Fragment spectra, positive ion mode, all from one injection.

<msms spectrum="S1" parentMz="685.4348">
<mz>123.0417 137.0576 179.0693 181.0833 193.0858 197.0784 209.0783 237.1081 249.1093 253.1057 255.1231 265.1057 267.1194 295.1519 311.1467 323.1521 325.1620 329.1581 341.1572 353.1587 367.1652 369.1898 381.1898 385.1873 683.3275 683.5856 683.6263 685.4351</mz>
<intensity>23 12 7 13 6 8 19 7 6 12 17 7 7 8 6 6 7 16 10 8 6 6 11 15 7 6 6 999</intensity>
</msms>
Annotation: Ion formula probably C42H63NaO4P+. This ion alone may not settle the call. Observed at 8.7 min.

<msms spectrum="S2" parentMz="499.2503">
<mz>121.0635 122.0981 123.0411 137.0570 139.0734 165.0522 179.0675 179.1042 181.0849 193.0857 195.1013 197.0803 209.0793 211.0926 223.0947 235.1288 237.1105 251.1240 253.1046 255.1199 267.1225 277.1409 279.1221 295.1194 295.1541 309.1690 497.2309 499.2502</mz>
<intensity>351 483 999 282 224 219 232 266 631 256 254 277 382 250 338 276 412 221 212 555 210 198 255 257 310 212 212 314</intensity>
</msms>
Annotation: No formula scored well. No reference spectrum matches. Observed at 8.7 min.

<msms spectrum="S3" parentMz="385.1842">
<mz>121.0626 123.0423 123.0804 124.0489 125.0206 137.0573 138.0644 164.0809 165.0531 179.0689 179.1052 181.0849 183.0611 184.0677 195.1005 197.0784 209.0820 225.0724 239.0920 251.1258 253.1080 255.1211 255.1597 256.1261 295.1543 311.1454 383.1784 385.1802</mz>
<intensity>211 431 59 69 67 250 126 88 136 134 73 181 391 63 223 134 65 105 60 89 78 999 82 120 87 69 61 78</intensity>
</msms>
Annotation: Ion formula probably C17H30NaO8+. (p = 0.60). Observed at 8.5 min.
Annotated peaks: 385.1802 = precursor; 295.1543 = C16H23O5+ (loss of CH7NaO3); 255.1597 = C14H23O4+; 255.1211 = C11H20NaO5+; 251.1258 = C12H20NaO4+; 209.0820 = C11H13O4+; 197.0784 = C8H14NaO4+; 195.1005 = C9H16NaO3+; 181.0849 = C8H14NaO3+; 179.1052 = C9H16NaO2+; 179.0689 = C8H12NaO3+; 165.0531 = C7H10NaO3+; 137.0573 = C6H10NaO2+; 125.0206 = C4H6NaO3+; 123.0423 = C5H8NaO2+; 121.0626 = C6H10NaO+

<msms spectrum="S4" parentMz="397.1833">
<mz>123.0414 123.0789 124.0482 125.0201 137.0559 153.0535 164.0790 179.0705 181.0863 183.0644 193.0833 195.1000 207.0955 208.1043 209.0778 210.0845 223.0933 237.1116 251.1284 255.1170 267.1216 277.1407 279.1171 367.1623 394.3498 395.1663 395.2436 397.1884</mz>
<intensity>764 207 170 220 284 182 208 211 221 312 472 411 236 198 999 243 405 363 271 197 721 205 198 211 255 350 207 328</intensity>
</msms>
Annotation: The ion is C18H30NaO8+. This scan alone may not settle the call. Observed at 8.8 min.

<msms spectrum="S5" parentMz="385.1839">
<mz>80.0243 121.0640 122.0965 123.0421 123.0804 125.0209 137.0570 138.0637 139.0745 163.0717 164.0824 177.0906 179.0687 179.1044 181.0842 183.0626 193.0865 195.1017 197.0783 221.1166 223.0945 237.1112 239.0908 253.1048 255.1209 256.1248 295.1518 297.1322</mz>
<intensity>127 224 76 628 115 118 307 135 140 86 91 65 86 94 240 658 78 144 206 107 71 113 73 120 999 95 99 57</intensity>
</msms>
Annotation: Ion formula probably C17H30NaO8+. (p = 0.60). Observed at 8.4 min.
Annotated peaks: 297.1322 = C13H22NaO6+ (loss of C4H8O2); 295.1518 = C14H24NaO5+ (loss of C3H6O3); 255.1209 = C11H20NaO5+; 253.1048 = C11H18NaO5+; 239.0908 = C10H16NaO5+; 237.1112 = C11H18NaO4+; 223.0945 = C10H16NaO4+; 221.1166 = C11H18NaO3+; 197.0783 = C8H14NaO4+; 195.1017 = C11H15O3+; 193.0865 = C11H13O3+; 183.0626 = C7H12NaO4+; 181.0842 = C8H14NaO3+; 179.1044 = C9H16NaO2+; 179.0687 = C8H12NaO3+; 137.0570 = C6H10NaO2+; 125.0209 = C4H6NaO3+; 123.0421 = C5H8NaO2+

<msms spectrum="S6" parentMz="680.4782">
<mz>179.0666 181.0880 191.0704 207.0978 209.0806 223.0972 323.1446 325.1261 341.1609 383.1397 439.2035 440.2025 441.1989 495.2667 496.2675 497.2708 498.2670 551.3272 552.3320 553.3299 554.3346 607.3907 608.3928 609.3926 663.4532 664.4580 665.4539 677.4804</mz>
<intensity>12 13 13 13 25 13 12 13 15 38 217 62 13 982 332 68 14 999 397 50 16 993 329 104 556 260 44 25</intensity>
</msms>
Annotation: Ion formula probably C42H67NO4P+. Class: Organic phosphoric acids and derivatives. (p = 0.86). Observed at 8.6 min.
Annotated peaks: 663.4532 = C42H64O4P+ (loss of NH3); 607.3907 = C38H56O4P+ (loss of C4H11N); 495.2667 = C30H40O4P+; 439.2035 = C26H32O4P+

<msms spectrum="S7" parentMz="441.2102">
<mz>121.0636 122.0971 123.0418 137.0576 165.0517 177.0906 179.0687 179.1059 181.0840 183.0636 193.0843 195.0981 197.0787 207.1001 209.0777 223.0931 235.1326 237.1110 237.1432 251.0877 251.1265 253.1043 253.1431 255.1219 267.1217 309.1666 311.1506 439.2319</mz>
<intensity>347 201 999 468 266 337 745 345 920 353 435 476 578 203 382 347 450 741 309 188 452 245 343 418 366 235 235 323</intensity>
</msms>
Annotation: Ion C20H34NaO9+, likely [M+Na]+ of C20H34O9; structure open. This scan alone may not settle the call. (p = 0.81). Observed at 8.5 min.
Annotated peaks: 311.1506 = C16H23O6+; 267.1217 = C12H20NaO5+; 255.1219 = C11H20NaO5+; 251.1265 = C12H20NaO4+; 237.1110 = C11H18NaO4+; 235.1326 = C14H19O3+; 207.1001 = C10H16NaO3+; 197.0787 = C8H14NaO4+; 193.0843 = C9H14NaO3+; 183.0636 = C7H12NaO4+; 181.0840 = C8H14NaO3+; 179.0687 = C8H12NaO3+; 177.0906 = C11H13O2+; 137.0576 = C6H10NaO2+; 123.0418 = C5H8NaO2+; 121.0636 = C6H10NaO+

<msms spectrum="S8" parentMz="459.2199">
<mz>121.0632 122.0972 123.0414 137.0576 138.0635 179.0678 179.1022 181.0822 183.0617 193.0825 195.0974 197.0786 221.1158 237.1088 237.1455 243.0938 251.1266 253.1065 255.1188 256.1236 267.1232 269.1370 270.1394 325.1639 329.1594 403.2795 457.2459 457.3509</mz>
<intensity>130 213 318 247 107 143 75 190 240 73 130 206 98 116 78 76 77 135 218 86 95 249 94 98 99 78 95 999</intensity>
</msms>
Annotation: Reads as magnesium adduct ion (MgC16H38N3O8Cl+). (p = 0.85). Observed at 8.9 min.

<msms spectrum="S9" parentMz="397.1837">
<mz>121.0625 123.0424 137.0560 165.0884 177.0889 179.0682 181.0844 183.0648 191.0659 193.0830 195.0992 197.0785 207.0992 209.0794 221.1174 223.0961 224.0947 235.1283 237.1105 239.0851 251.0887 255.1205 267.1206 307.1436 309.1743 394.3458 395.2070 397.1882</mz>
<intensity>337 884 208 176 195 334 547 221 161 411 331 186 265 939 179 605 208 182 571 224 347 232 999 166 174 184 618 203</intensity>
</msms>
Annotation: Ion C18H30NaO8+, likely [M+Na]+ of C18H30O8; structure open. This scan alone may not settle the call. (p = 0.84). Observed at 8.7 min.
Annotated peaks: 397.1882 = precursor; 267.1206 = C12H20NaO5+; 255.1205 = C11H20NaO5+; 251.0887 = C11H16NaO5+; 237.1105 = C11H18NaO4+; 221.1174 = C13H17O3+; 209.0794 = C9H14NaO4+; 207.0992 = C10H16NaO3+; 197.0785 = C8H14NaO4+; 195.0992 = C9H16NaO3+; 181.0844 = C8H14NaO3+; 179.0682 = C8H12NaO3+; 177.0889 = C9H14NaO2+; 165.0884 = C8H14NaO2+; 123.0424 = C5H8NaO2+; 121.0625 = C6H10NaO+

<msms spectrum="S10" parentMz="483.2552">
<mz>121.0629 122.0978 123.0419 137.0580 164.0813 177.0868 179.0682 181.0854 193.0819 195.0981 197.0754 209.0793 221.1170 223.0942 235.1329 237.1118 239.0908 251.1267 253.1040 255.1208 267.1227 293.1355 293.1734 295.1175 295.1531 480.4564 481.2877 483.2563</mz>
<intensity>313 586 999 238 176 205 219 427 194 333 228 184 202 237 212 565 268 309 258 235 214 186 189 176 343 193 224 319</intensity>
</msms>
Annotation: Ion formula probably C23H40NaO9+. This scan alone may not settle the call. (p = 0.51). Observed at 8.9 min.
Annotated peaks: 483.2563 = precursor; 295.1531 = C14H24NaO5+; 295.1175 = C13H20NaO6+; 293.1734 = C15H26NaO4+; 267.1227 = C14H19O5+; 255.1208 = C11H20NaO5+; 251.1267 = C12H20NaO4+; 239.0908 = C10H16NaO5+; 237.1118 = C13H17O4+; 235.1329 = C14H19O3+; 223.0942 = C10H16NaO4+; 221.1170 = C13H17O3+; 209.0793 = C9H14NaO4+; 179.0682 = C8H12NaO3+; 137.0580 = C6H10NaO2+; 123.0419 = C5H8NaO2+; 121.0629 = C6H10NaO+

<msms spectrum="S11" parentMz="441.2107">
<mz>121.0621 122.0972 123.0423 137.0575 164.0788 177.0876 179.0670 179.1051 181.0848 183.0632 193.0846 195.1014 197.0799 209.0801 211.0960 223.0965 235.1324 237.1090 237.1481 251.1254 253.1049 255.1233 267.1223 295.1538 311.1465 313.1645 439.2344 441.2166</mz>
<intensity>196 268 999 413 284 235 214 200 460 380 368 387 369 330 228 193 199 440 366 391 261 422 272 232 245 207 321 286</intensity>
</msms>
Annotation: Ion C20H34NaO9+, likely [M+Na]+ of C20H34O9; structure open. This scan alone may not settle the call. (p = 0.81). Observed at 8.6 min.
Annotated peaks: 311.1465 = C14H24NaO6+; 295.1538 = C14H24NaO5+; 267.1223 = C12H20NaO5+; 255.1233 = C13H19O5+; 253.1049 = C11H18NaO5+; 251.1254 = C12H20NaO4+; 223.0965 = C12H15O4+; 209.0801 = C9H14NaO4+; 197.0799 = C8H14NaO4+; 195.1014 = C11H15O3+; 193.0846 = C9H14NaO3+; 183.0632 = C7H12NaO4+; 181.0848 = C8H14NaO3+; 179.1051 = C9H16NaO2+; 137.0575 = C6H10NaO2+; 123.0423 = C5H8NaO2+; 121.0621 = C6H10NaO+

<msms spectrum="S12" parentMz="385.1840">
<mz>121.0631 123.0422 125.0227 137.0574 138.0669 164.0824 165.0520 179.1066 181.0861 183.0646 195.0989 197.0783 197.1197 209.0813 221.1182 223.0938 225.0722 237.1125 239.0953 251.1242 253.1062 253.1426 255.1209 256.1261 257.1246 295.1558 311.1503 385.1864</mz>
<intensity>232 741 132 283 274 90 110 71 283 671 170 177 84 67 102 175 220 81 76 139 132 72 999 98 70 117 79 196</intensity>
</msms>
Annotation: Ion formula probably C17H30NaO8+. (p = 0.60). Observed at 8.5 min.
Annotated peaks: 385.1864 = precursor; 311.1503 = C16H23O6+ (loss of CH7NaO2); 295.1558 = C16H23O5+ (loss of CH7NaO3); 255.1209 = C11H20NaO5+; 253.1426 = C12H22NaO4+; 253.1062 = C11H18NaO5+; 223.0938 = C10H16NaO4+; 209.0813 = C11H13O4+; 197.0783 = C8H14NaO4+; 195.0989 = C9H16NaO3+; 181.0861 = C10H13O3+; 179.1066 = C11H15O2+; 165.0520 = C7H10NaO3+; 137.0574 = C6H10NaO2+; 123.0422 = C5H8NaO2+; 121.0631 = C6H10NaO+

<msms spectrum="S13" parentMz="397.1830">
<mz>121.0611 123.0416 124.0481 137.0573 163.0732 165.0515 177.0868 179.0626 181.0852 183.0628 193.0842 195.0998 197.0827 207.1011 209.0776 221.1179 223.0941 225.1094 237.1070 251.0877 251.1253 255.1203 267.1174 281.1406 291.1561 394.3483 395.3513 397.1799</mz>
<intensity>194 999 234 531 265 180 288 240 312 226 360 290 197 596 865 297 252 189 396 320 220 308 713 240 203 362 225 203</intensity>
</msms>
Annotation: The ion is C18H30NaO8+. This scan alone may not settle the call. Observed at 8.8 min.

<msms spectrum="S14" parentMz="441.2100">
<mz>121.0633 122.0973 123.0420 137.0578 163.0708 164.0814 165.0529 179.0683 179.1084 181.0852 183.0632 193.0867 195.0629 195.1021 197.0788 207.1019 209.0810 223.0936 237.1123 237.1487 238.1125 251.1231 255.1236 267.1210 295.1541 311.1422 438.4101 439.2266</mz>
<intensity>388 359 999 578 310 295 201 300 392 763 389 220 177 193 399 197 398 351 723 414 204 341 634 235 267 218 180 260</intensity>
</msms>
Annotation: Ion C20H34NaO9+, likely [M+Na]+ of C20H34O9; structure open. This scan alone may not settle the call. (p = 0.81). Observed at 8.5 min.
Annotated peaks: 295.1541 = C16H23O5+; 267.1210 = C12H20NaO5+; 255.1236 = C13H19O5+; 237.1487 = C14H21O3+; 237.1123 = C13H17O4+; 209.0810 = C11H13O4+; 207.1019 = C12H15O3+; 197.0788 = C8H14NaO4+; 195.1021 = C11H15O3+; 195.0629 = C8H12NaO4+; 193.0867 = C11H13O3+; 183.0632 = C7H12NaO4+; 179.0683 = C8H12NaO3+; 165.0529 = C7H10NaO3+; 137.0578 = C6H10NaO2+; 123.0420 = C5H8NaO2+; 121.0633 = C6H10NaO+

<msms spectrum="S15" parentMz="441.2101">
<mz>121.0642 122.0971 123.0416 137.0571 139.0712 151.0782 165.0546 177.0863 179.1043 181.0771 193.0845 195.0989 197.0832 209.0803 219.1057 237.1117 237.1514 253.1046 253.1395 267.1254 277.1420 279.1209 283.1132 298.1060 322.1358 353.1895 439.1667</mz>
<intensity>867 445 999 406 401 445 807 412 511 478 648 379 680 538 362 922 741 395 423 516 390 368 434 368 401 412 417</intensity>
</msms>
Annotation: The ion is C20H34NaO9+. This scan alone may not settle the call. Observed at 8.6 min.

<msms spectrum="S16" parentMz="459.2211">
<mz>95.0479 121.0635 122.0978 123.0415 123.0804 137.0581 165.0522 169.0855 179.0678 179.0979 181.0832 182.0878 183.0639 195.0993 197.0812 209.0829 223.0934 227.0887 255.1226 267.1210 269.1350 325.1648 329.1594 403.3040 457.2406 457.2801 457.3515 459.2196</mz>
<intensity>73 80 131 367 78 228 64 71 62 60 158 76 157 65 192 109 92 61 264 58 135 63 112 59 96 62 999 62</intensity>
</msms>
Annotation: Reads as magnesium adduct ion (MgC16H38N3O8Cl+). (p = 0.85). Observed at 8.6 min.

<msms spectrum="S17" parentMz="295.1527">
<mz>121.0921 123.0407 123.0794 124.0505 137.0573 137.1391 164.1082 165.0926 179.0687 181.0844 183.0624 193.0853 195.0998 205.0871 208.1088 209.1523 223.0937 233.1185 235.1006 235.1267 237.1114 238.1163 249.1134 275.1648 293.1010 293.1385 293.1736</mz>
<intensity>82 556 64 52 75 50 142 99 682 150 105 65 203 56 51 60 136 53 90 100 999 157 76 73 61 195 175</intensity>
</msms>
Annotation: Fragments with one fitting formula: 164.1082 C10H14NO+, 124.0505 C5H6N3O+. No formula scored well. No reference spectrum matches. Observed at 8.6 min.

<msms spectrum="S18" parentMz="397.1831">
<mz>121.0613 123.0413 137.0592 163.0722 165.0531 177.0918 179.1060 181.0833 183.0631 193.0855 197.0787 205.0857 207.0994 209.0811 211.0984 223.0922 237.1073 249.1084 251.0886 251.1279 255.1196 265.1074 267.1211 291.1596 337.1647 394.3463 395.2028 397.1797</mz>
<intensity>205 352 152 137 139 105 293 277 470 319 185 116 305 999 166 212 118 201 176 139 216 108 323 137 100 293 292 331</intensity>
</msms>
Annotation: Ion C18H30NaO8+, likely [M+Na]+ of C18H30O8; structure open. This scan alone may not settle the call. (p = 0.79). Observed at 8.8 min.
Annotated peaks: 291.1596 = C17H23O4+; 267.1211 = C12H20NaO5+; 251.1279 = C14H19O4+; 209.0811 = C11H13O4+; 207.0994 = C10H16NaO3+; 205.0857 = C12H13O3+; 197.0787 = C8H14NaO4+; 183.0631 = C7H12NaO4+; 181.0833 = C8H14NaO3+; 177.0918 = C11H13O2+; 165.0531 = C7H10NaO3+; 137.0592 = C8H9O2+; 123.0413 = C5H8NaO2+

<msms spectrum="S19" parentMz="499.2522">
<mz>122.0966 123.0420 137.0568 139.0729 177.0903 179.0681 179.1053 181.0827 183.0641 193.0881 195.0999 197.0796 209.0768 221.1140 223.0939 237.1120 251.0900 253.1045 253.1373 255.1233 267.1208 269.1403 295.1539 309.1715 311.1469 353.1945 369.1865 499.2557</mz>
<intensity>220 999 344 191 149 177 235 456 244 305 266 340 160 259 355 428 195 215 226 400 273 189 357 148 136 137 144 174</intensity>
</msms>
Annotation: Losses from the precursor: C6H10O4 to 353.1945. Fragments with one fitting formula: 122.0966 C8H12N+. No formula scored well. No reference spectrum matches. Observed at 8.6 min.

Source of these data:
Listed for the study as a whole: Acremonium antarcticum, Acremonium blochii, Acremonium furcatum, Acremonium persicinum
MS platform: impact HD
Preparation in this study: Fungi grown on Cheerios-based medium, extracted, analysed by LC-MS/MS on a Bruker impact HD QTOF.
Study design: Fungal isolates from a culture collection were grown on a Cheerios-based medium and profiled by LC-MS/MS for molecular networking. The runs include many fungal isolates, medium-only Cheerios controls, blanks and pooled QC.
Method: LC-MS/MS, Bruker impact HD
Medium: Cheerios-based medium
Project: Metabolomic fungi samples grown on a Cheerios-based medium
Keywords: Metabolomic, fungi, Microbes, Cheerios
